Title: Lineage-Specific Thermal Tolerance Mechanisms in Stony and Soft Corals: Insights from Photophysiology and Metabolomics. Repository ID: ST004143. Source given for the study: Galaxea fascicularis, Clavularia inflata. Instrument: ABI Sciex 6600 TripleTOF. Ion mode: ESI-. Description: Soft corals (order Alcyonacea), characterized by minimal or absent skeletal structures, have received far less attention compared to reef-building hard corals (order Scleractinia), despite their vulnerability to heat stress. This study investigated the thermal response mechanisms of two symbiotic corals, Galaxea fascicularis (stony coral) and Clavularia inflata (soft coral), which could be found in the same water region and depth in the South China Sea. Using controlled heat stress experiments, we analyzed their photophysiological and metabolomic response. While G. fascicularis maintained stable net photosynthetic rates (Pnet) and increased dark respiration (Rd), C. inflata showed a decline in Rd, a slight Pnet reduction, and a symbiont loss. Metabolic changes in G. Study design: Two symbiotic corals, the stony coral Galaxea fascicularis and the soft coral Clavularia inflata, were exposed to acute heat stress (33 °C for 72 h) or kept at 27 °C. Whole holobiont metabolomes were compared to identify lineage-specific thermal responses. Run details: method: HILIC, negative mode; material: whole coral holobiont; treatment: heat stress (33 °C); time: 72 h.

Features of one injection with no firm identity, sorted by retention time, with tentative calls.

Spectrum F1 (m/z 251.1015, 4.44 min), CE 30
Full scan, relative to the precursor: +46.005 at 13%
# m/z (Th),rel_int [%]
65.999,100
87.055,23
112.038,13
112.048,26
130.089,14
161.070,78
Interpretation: By mass alone: 130.089 C6H12NO2-, 87.055 C3H7N2O-. Tentative formulas, best first: C12H15N2O4-, score 0.38. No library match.

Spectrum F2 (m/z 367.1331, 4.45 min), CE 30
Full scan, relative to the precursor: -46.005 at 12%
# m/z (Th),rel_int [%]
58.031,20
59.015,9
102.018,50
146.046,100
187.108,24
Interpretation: By mass alone: 102.018 C3H4NO3-, 59.015 C2H3O2-, 58.031 C2H4NO-. No formula scored well. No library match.

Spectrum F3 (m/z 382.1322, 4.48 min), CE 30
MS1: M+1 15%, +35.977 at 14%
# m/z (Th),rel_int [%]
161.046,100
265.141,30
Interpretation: Ion formula probably C14H24NO11-. (p = 0.50).
Chance of each structure for C14H25NO11 [M-H]-: Glycan Lacto-N-biose, CC(=O)NC1C(O)OC(CO)C(O)C1OC1OC(CO)C(O)C(O)C1O (13%) | Gal.beta.1-4GlcNAc, CC(=O)NC1C(O)OC(CO)C(OC2OC(CO)C(O)C(O)C2O)C1O (4%) | other (83%)

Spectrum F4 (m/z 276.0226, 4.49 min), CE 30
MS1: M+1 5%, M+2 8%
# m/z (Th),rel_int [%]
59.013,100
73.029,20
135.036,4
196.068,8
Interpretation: By mass alone: 73.029 C3H5O2-, 59.013 C2H3O2-. No formula scored well. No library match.

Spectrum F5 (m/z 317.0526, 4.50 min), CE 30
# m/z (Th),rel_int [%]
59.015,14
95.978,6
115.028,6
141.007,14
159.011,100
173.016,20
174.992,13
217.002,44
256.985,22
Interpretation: By mass alone: 59.015 C2H3O2-. Tentative formulas, best first: C12H14ClN2O6-, score 0.20. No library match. The spectrum may be mixed.

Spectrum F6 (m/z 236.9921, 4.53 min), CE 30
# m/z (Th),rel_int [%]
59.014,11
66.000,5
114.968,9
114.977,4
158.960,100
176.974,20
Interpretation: Likely inorganic or metal-containing ion. (p = 0.80)

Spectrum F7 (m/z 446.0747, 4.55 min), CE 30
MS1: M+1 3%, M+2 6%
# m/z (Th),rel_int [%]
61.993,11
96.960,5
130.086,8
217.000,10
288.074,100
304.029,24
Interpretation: Tentative formulas, best first: C17H22NO9P2-, score 0.14. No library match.

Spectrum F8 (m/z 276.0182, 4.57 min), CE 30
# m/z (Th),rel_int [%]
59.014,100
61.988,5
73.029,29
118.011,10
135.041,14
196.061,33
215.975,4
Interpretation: Neutral losses: SO3 to 196.061. C9H10NO7S-; most likely C9H11NO7S as [M-H]-. No structure assigned. A better scan would help confirm this. (p = 0.75) The spectrum may be mixed.

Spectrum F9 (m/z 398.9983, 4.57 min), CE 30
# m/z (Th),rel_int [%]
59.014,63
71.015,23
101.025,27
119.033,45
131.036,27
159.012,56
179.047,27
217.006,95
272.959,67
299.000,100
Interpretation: By mass alone: 71.015 C3H3O2-, 59.014 C2H3O2-. No formula scored well. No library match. The spectrum may be mixed.

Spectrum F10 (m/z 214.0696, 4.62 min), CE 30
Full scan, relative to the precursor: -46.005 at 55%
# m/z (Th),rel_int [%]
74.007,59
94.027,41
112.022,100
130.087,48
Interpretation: Ion formula probably C9H12NO5-. This ion alone may not settle the call. Much of the strong signal is not assigned to this ion.

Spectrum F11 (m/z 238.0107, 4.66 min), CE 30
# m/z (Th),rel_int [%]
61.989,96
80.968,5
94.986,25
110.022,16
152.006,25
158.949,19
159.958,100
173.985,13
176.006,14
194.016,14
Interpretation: Tentative formulas, best first: C6H9NO7P-, score 0.08. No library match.

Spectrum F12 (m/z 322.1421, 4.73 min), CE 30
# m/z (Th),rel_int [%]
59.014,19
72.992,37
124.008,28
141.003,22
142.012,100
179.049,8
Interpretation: By mass alone: 72.992 C2HO3-, 59.014 C2H3O2-. No formula scored well. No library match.

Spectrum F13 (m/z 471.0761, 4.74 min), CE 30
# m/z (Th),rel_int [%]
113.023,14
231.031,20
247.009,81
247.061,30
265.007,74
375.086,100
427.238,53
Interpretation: Tentative formulas, best first: C20H23O9S2-, score 0.10. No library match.

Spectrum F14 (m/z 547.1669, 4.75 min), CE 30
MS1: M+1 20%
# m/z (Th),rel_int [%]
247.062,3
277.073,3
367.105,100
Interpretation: Neutral losses: C6H12O6 to 367.105. Tentative formulas, best first: C23H31O15-, score 0.36. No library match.

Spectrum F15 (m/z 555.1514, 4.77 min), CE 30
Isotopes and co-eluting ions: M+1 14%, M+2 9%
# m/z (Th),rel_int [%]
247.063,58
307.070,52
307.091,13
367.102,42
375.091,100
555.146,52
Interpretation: Neutral losses: C6H12O6 to 375.091. Tentative formulas, best first: C28H27O12-, score 0.25. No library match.

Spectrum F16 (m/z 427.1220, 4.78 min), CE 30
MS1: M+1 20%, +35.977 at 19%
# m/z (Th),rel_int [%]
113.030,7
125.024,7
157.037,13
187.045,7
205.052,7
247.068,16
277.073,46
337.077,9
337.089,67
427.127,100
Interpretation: Ion formula probably C19H23O11-. (p = 0.60)

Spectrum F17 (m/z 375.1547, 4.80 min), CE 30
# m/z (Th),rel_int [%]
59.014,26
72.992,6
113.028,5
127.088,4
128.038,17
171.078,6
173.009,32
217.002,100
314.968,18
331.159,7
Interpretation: By mass alone: 72.992 C2HO3-, 59.014 C2H3O2-. No formula scored well. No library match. The spectrum may be mixed.

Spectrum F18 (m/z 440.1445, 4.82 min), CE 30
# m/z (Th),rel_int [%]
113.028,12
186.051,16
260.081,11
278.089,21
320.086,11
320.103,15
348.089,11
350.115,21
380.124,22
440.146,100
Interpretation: Neutral losses: C2H4O2 to 380.124, C6H10O5 to 278.089, C6H12O6 to 260.081. Tentative formulas, best first: C22H22N3O7-, score 0.21. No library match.

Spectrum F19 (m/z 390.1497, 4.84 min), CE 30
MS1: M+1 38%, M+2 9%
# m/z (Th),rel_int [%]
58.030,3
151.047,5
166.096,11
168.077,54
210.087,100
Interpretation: Neutral losses: C6H12O6 to 210.087. Tentative formulas, best first: C15H24N3O9-, score 0.37. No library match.

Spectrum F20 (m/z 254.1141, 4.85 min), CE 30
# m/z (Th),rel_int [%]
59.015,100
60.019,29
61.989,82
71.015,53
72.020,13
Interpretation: Ion formula probably C11H16N3O4-. (p = 0.52)

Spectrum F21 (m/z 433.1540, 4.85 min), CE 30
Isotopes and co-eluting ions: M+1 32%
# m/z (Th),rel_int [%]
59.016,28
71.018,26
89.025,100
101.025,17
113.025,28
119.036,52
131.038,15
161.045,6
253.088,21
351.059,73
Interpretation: Neutral losses: C6H12O6 to 253.088. By mass alone: 113.025 C5H5O3-. No formula scored well. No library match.

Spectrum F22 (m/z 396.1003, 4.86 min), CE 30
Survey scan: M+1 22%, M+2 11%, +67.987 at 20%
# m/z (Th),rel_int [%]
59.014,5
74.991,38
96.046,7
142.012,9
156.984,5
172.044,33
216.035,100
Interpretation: Neutral losses: C6H12O6 to 216.035. Tentative formulas, best first: C14H22NO10S-, score 0.16. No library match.

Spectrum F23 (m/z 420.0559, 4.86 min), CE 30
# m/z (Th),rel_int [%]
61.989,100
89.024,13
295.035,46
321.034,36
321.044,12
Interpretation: By mass alone: 89.024 C3H5O3-. Tentative formulas, best first: C10H20N3O11P2-, score 0.13; C18H19BrN3O4-, score 0.10. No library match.

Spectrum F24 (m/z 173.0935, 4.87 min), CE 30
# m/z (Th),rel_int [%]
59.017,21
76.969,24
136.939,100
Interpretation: Ion formula probably C7H13N2O3-. A better scan would help confirm this. Much of the strong signal is not assigned to this ion.

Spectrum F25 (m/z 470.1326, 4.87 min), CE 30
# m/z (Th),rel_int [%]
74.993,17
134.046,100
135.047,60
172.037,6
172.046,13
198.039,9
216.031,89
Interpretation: Tentative formulas, best first: C17H28NO12S-, score 0.10. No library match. The spectrum may be mixed.

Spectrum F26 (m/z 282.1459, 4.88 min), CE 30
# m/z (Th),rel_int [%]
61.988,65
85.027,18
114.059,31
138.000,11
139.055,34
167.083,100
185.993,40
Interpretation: Ion formula probably C13H20N3O4-. (p = 0.63) The spectrum may be mixed.

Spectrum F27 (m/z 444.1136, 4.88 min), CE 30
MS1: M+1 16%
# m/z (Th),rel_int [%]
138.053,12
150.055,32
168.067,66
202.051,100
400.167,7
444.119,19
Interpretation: Tentative formulas, best first: C18H22NO12-, score 0.68. If right, neutral C18H23NO12, [M-H]-. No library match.

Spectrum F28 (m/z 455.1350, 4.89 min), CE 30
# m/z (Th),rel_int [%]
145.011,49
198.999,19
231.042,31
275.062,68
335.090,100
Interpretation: No formula scored well. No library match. The spectrum may be mixed.

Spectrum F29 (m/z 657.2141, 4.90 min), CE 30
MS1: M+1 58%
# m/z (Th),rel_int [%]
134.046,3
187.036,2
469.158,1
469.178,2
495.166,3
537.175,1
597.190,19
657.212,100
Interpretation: Neutral losses: C2H4O2 to 597.190, C6H10O5 to 495.166. Tentative formulas, best first: C28H37N2O16-, score 0.39. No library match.

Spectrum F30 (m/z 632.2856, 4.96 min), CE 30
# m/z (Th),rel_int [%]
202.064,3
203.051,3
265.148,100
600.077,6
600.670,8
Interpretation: Tentative formulas, best first: C36H42NO9-, score 0.10. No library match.

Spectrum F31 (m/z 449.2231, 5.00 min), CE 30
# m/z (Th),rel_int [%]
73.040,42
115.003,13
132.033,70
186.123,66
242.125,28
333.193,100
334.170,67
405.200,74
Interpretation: By mass alone: 115.003 C4H3O4-, 73.040 C2H5N2O-. No formula scored well. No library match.

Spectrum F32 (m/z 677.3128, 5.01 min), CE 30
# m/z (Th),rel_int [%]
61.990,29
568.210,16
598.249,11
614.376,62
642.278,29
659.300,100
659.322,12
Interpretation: Neutral losses: H2O to 659.300. No formula scored well. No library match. The spectrum may be mixed.

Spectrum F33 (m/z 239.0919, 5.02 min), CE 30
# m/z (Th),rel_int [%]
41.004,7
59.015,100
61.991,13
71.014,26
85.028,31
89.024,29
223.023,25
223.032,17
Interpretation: Ion formula probably C12H15O5-. A better scan would help confirm this. (p = 0.81)

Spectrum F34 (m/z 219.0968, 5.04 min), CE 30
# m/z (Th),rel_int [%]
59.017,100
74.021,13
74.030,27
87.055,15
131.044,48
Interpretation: Ion formula probably C8H15N2O5-. This ion alone may not settle the call. The spectrum may be mixed.
